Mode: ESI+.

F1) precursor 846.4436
**strong** 119.0857 [C9H11+]	135.0805 [C9H11O+]	415.2120 [C24H31O6+]
**weak** 107.0856 [C8H11+]	281.1382 [C15H21O5+]
Which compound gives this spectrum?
Tentative composition C48H64NO12+. Another ion of the same compound would help confirm this. Confidence 0.69. tR 233 s.

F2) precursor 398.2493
**strong** 119.0857 [C9H11+]	398.2495 [precursor]
**weak** 74.0968 [C4H12N+]	101.0711	119.0490 [C8H7O+]	120.0890	133.0648 [C9H9O+]	312.1382	365.3094	380.2215	381.2507
What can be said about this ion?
Tentative composition C19H37NNaO6+. Another ion of the same compound would help confirm this. Confidence 0.66. tR 231 s.

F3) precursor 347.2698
**strong** 95.0856 [C7H11+]	109.1014 [C8H13+]	123.1170 [C9H15+]	150.0916 [C9H12NO+ (loss of C12H23NO)]	164.1071 [C10H14NO+ (loss of C11H21NO)]	190.1228 [C12H16NO+ (loss of C9H19NO)]	204.1388 [C13H18NO+ (loss of C8H17NO)]	218.1544 [C14H20NO+ (loss of C7H15NO)]	232.1699 [C15H22NO+ (loss of C6H13NO)]	242.1906 [C17H24N+ (loss of C4H11NO2)]	246.1855 [C16H24NO+ (loss of C5H11NO)]	260.2010 [C17H26NO+ (loss of C4H9NO)]	284.2008 [C19H26NO+ (loss of C2H9NO)]	302.2116 [C19H28NO2+ (loss of C2H7N)]	304.1689	305.1730	306.1843	330.1842
**weak** 81.0701 [C6H9+]	176.1074 [C11H14NO+ (loss of C10H21NO)]	178.1228 [C11H16NO+ (loss of C10H19NO)]	261.2036	262.1591	274.2169 [C18H28NO+ (loss of C3H7NO)]	285.2035	303.2150	320.2009	329.1712
Which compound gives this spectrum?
Tentative composition C21H35N2O2+. Confidence 0.84. tR 235 s.

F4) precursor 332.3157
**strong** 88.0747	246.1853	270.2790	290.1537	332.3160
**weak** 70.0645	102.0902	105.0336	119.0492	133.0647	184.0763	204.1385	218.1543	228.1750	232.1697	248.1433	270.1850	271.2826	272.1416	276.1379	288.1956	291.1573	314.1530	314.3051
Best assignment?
Tentative composition C19H42NO3+. tR 226 s.

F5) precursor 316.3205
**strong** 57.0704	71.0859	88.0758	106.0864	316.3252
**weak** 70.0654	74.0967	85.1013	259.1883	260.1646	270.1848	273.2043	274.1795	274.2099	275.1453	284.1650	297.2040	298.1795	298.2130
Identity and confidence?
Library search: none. Formula candidates: C19H42NO2+, score 0.54. Under C19H42NO2+: fragment formulas: 106.0864 C4H12NO2+, 88.0758 C4H10NO+, 85.1013 C6H13+, 74.0967 C4H12N+, 71.0859 C5H11+, 70.0654 C4H8N+, 57.0704 C4H9+. tR 234 s.

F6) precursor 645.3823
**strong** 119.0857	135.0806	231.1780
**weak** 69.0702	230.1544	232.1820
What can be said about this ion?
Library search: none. No confident formula. Small ions: 135.0806 C9H11O+, 119.0857 C9H11+. tR 233 s.

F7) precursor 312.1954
**strong** 95.0855 [C7H11+]	109.1012 [C8H13+]	162.1277 [C11H16N+ (loss of C9H10O2)]	188.1071 [C12H14NO+ (loss of C8H12O)]	228.1386 [C15H18NO+ (loss of C5H8O)]	256.1696 [C17H22NO+ (loss of C3H4O)]	266.1901 [C19H24N+ (loss of CH2O2)]	267.1773	270.1850 [C18H24NO+ (loss of C2H2O)]	271.1883	284.2004 [C19H26NO+ (loss of CO)]	294.1847 [C20H24NO+ (loss of H2O)]	295.1877	312.1953 [precursor]
**weak** 81.0701 [C6H9+]	123.1169 [C9H15+ (loss of C11H11NO2)]	135.1169 [C10H15+ (loss of C10H11NO2)]	148.0758 [C9H10NO+ (loss of C11H16O)]	148.1120 [C10H14N+ (loss of C10H12O2)]	174.0914 [C11H12NO+ (loss of C9H14O)]	200.1075 [C13H14NO+ (loss of C7H12O)]	202.1228 [C13H16NO+ (loss of C7H10O)]	202.1589 [C14H20N+ (loss of C6H6O2)]	212.1073 [C14H14NO+ (loss of C6H12O)]	214.1230 [C14H16NO+ (loss of C6H10O)]	242.1544 [C16H20NO+ (loss of C4H6O)]	269.1728	293.1723
Which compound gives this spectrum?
Tentative composition C20H26NO2+. Confidence 0.72. tR 230 s.

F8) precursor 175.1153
**strong** 69.0702 [C5H9+ (loss of C4H10OS)]	77.0058 [C2H5OS+ (loss of C7H14)]	83.0857 [C6H11+ (loss of C3H8OS)]	175.1152 [precursor]
**weak** 55.0548 [C4H7+ (loss of C5H12OS)]	57.0704 [C4H9+ (loss of C5H10OS)]	58.9955 [C2H3S+ (loss of C7H16O)]	62.9904 [CH3OS+ (loss of C8H16)]	71.0859 [C5H11+ (loss of C4H8OS)]	73.0110 [C3H5S+ (loss of C6H14O)]	74.9312	81.0701 [C6H9+ (loss of C3H10OS)]	87.0264 [C4H7S+ (loss of C5H12O)]	87.0439	91.0212 [C3H7OS+ (loss of C6H12)]	92.9004	97.1014 [C7H13+ (loss of C2H6OS)]	101.0419 [C5H9S+ (loss of C4H10O)]	105.0373 [C4H9OS+ (loss of C5H10)]	123.1170 [C9H15+ (loss of H4OS)]	125.1324 [C9H17+ (loss of H2OS)]	133.9271	134.0599	147.0680	151.9381	158.0962	161.0839
What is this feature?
Likely formula C9H18OS ([M+H]+, ion C9H19OS+). Confidence 0.78. tR 229 s.

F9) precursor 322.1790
**strong** 266.1540 [C18H20NO+ (loss of CH5NaO)]	280.1695 [C19H22NO+ (loss of H3NaO)]	304.1690 [C19H23NNaO+ (loss of H2O)]	322.1786 [precursor]
**weak** 234.1857 [C15H24NO+ (loss of C4HNaO)]	277.1618	281.1729
Identity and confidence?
Tentative composition C19H25NNaO2+. Another ion of the same compound would help confirm this. Confidence 0.52. tR 226 s.

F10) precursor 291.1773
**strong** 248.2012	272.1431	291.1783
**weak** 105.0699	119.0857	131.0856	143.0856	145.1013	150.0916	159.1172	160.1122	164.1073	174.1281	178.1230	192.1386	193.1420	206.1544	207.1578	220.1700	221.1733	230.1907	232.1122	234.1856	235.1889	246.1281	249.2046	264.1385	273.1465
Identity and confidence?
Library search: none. No confident formula. Small ions: 159.1172 C12H15+, 145.1013 C11H13+, 143.0856 C11H11+, 131.0856 C10H11+, 119.0857 C9H11+, 105.0699 C8H9+. tR 235 s.

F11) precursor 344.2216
**strong** 81.0701 [C6H9+]	95.0856 [C7H11+]	101.0710	109.1014 [C8H13+]	174.0916 [C11H12NO+ (loss of C10H18O2)]	174.1278 [C12H16N+ (loss of C9H14O3)]	214.1590 [C15H20N+ (loss of C6H10O3)]	228.1747 [C16H22N+ (loss of C5H8O3)]	239.2370	242.1903 [C17H24N+ (loss of C4H6O3)]	256.1695 [C17H22NO+ (loss of C4H8O2)]	256.2060 [C18H26N+ (loss of C3H4O3)]	258.1851 [C17H24NO+ (loss of C4H6O2)]	260.1648 [C16H22NO2+ (loss of C5H8O)]	270.1849 [C18H24NO+ (loss of C3H6O2)]	274.1801 [C17H24NO2+ (loss of C4H6O)]	284.2006 [C19H26NO+ (loss of C2H4O2)]	288.1414	288.1955 [C18H26NO2+ (loss of C3H4O)]	289.1988	298.2150	300.1958 [C19H26NO2+ (loss of C2H4O)]	302.1543	302.2101 [C19H28NO2+ (loss of C2H2O)]	326.2149
**weak** 123.1170 [C9H15+]	188.1074 [C12H14NO+ (loss of C9H16O2)]	308.2000 [C21H26NO+ (loss of 2 H2O)]
What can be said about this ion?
Likely formula C21H29NO3 ([M+H]+, ion C21H30NO3+). Confidence 0.72. tR 234 s.

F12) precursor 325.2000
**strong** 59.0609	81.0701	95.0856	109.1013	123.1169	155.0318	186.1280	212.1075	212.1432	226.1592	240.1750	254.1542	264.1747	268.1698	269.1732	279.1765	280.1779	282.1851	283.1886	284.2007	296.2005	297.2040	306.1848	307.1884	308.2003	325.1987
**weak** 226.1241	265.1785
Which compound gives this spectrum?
Tentative composition C18H29O5+. A better scan would help confirm this. tR 235 s.

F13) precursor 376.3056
**strong** 69.0702 [C5H9+]	83.0858 [C6H11+]	89.0599	93.0700 [C7H9+]	95.0856 [C7H11+]	107.0856 [C8H11+]	109.1013 [C8H13+]	119.0493 [C8H7O+]	121.1014 [C9H13+]	133.0861	135.1170 [C10H15+]	149.1327 [C11H17+]	151.0968 [C6H15O4+]	153.1276 [C10H17O+]	191.1796 [C14H23+ (loss of C6H19NO5)]	276.1382	290.1537
**weak** 57.0704 [C4H9+]	59.0496 [C3H7O+]	74.0968	97.0650 [C6H9O+]	101.0710	119.0857 [C9H11+]	133.0649 [C9H9O+]	136.1205	209.1904	332.1648	336.1933
What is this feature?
Likely formula C20H38O5 ([M+NH4]+, ion C20H42NO5+). Confidence 0.86. tR 234 s.

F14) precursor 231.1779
**strong** 57.0704 [C4H9+ (loss of C9H18OS)]	62.9904 [CH3OS+ (loss of C12H24)]	69.0703 [C5H9+ (loss of C8H18OS)]	77.0059 [C2H5OS+ (loss of C11H22)]	83.0858 [C6H11+ (loss of C7H16OS)]	97.1014 [C7H13+ (loss of C6H14OS)]	105.0371 [C4H9OS+ (loss of C9H18)]	231.1782 [precursor]
**weak** 55.0548 [C4H7+ (loss of C9H20OS)]	58.9955 [C2H3S+ (loss of C11H24O)]	67.0547 [C5H7+ (loss of C8H20OS)]	71.0859 [C5H11+ (loss of C8H16OS)]	73.0110 [C3H5S+ (loss of C10H22O)]	81.0701 [C6H9+ (loss of C7H18OS)]	85.1014 [C6H13+ (loss of C7H14OS)]	87.0265 [C4H7S+ (loss of C9H20O)]	91.0213 [C3H7OS+ (loss of C10H20)]	95.0857 [C7H11+ (loss of C6H16OS)]	101.0421 [C5H9S+ (loss of C8H18O)]	109.1013 [C8H13+ (loss of C5H14OS)]	111.1170 [C8H15+ (loss of C5H12OS)]	115.0579 [C6H11S+ (loss of C7H16O)]	119.0527 [C5H11OS+ (loss of C8H16)]	123.1170 [C9H15+ (loss of C4H12OS)]	125.1327 [C9H17+ (loss of C4H10OS)]	129.0734 [C7H13S+ (loss of C6H14O)]	133.0683 [C6H13OS+ (loss of C7H14)]	147.0840 [C7H15OS+ (loss of C6H12)]
Annotation?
Likely formula C13H26OS ([M+H]+, ion C13H27OS+). Confidence 0.76. tR 235 s.
Ranked candidates for C13H26OS [M+H]+: 1-sulfinyltridecane, CCCCCCCCCCCCC=S=O, p=0.11; something else, p=0.89

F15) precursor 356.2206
**strong** 59.0609	81.0701 [C6H9+]	95.0856 [C7H11+]	101.0711	105.0337 [C7H5O+]	109.1014 [C8H13+]	200.1071 [C13H14NO+ (loss of C9H16O2)]	214.1231 [C14H16NO+ (loss of C8H14O2)]	228.1386 [C15H18NO+ (loss of C7H12O2)]	242.1542 [C16H20NO+ (loss of C6H10O2)]	254.1907 [C18H24N+ (loss of C4H6O3)]	256.1696 [C17H22NO+ (loss of C5H8O2)]	268.1695 [C18H22NO+ (loss of C4H8O2)]	268.2058 [C19H26N+ (loss of C3H4O3)]	270.1851 [C18H24NO+ (loss of C4H6O2)]	282.1853 [C19H24NO+ (loss of C3H6O2)]	286.1805 [C18H24NO2+ (loss of C4H6O)]	294.1861 [C20H24NO+ (loss of C2H6O2)]	296.2003 [C20H26NO+ (loss of C2H4O2)]	300.1955 [C19H26NO2+ (loss of C3H4O)]	310.2157 [C21H28NO+ (loss of CH2O2)]	312.1957 [C20H26NO2+ (loss of C2H4O)]	314.1563	314.2108 [C20H28NO2+ (loss of C2H2O)]	320.2009 [C22H26NO+ (loss of 2 H2O)]	324.1960 [C21H26NO2+ (loss of CH4O)]	333.1414	338.2135 [C22H28NO2+ (loss of H2O)]
Best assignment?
Tentative composition C22H30NO3+. The call may need more than this one scan. Confidence 0.55. tR 236 s.

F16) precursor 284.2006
**strong** 123.1169 [C9H15+ (loss of C10H11NO)]	160.0759 [C10H10NO+ (loss of C9H16)]	214.1229 [C14H16NO+ (loss of C5H10)]	243.1779	284.2005 [precursor]
**weak** 67.0546 [C5H7+]	81.0701 [C6H9+]	95.0856 [C7H11+ (loss of C12H15NO)]	97.1013 [C7H13+ (loss of C12H13NO)]	109.1013 [C8H13+ (loss of C11H13NO)]	119.0489 [C8H7O+ (loss of C11H19N)]	137.1324 [C10H17+ (loss of C9H9NO)]	162.0916 [C10H12NO+ (loss of C9H14)]	174.0915 [C11H12NO+ (loss of C8H14)]	176.1070 [C11H14NO+ (loss of C8H12)]	186.0914 [C12H12NO+ (loss of C7H14)]	186.1279 [C13H16N+ (loss of C6H10O)]	188.1071 [C12H14NO+ (loss of C7H12)]	200.1071 [C13H14NO+ (loss of C6H12)]	202.1226 [C13H16NO+ (loss of C6H10)]	228.1385 [C15H18NO+ (loss of C4H8)]	238.1592 [C17H20N+ (loss of C2H6O)]	242.1519	255.1619	256.1700 [C17H22NO+ (loss of C2H4)]	266.1541	266.1903 [C19H24N+ (loss of H2O)]	269.1777
Identity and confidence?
Tentative composition C19H26NO+. Confidence 0.84. tR 228 s.

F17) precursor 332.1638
**strong** 101.0710	105.0336 [C7H5O+]	119.0493 [C8H7O+]	133.0649 [C9H9O+ (loss of C11H14NNaO)]	184.0759 [C12H10NO+ (loss of C8H13NaO)]	198.0914 [C13H12NO+ (loss of C7H11NaO)]	246.1855	248.1434 [C18H18N+ (loss of C2H5NaO2)]	270.2788	272.1425	276.1380 [C19H18NO+ (loss of CH5NaO)]	290.1538 [C20H20NO+ (loss of H3NaO)]	291.1560	314.1533 [C20H21NNaO+ (loss of H2O)]	332.1633 [precursor]
**weak** 88.0757 [C4H10NO+]	204.1387 [C13H18NO+ (loss of C7H5NaO)]	222.1279 [C16H16N+ (loss of C4H7NaO2)]	234.1280 [C17H16N+ (loss of C3H7NaO2)]	248.1071 [C17H14NO+ (loss of C3H9NaO)]	258.1270 [C19H16N+ (loss of CH7NaO2)]	262.1217	270.1852	287.1463	288.1974	290.2097	304.1698	314.2177
What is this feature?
Likely formula C20H23NO2 ([M+Na]+, ion C20H23NNaO2+). Another ion of the same compound would help confirm this. Confidence 0.72. tR 229 s.

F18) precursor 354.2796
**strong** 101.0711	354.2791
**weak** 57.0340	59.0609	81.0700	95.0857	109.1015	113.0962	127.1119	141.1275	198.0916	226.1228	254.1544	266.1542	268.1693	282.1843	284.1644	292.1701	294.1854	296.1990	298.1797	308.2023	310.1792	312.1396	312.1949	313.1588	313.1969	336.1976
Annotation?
Tentative composition C24H36NO+. A better scan would help confirm this. tR 235 s.

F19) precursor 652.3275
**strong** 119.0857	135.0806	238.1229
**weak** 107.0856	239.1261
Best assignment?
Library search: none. No confident formula. Small ions: 135.0806 C9H11O+, 119.0857 C9H11+, 107.0856 C8H11+. tR 233 s.

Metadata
Source given for the study: environmental samples
Acquired on: Q Exactive
Preparation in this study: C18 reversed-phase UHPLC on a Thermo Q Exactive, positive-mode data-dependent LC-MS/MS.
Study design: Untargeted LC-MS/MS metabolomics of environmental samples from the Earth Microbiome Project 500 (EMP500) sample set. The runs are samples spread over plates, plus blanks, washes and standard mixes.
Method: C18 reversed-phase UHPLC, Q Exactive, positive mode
Project: EMP 500 Metabolomics
Keywords: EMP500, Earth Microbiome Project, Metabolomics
